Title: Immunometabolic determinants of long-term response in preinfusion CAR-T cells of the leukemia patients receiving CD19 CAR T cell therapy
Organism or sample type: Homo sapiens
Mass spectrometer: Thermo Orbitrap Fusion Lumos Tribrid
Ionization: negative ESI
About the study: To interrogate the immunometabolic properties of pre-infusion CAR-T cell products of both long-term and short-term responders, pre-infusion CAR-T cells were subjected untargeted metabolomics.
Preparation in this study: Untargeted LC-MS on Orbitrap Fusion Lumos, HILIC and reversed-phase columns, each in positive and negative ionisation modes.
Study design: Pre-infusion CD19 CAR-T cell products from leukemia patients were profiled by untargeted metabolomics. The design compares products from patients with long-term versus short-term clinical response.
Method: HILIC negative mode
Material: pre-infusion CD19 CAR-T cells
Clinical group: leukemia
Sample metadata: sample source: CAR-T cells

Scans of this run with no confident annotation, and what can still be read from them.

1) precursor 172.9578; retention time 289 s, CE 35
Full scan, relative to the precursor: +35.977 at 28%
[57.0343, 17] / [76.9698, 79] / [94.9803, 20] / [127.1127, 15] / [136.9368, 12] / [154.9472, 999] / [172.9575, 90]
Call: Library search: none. Candidate ion formulas, none certain: C5H2ClN2OS- (56% of fragment height). Mass differences fit H2O to 154.9472.

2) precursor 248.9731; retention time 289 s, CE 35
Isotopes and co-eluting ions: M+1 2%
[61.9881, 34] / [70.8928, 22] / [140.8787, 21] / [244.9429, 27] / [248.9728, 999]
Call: Reads as inorganic or metal-containing ion.

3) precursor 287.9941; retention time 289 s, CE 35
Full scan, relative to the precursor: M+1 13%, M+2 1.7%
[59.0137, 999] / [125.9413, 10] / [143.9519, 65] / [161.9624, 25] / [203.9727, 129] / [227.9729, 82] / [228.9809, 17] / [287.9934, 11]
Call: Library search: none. Candidate ion formulas, none certain: C8H8N3O5P2- (96% of fragment height). Small ions: 59.0137 C2H3O2-.
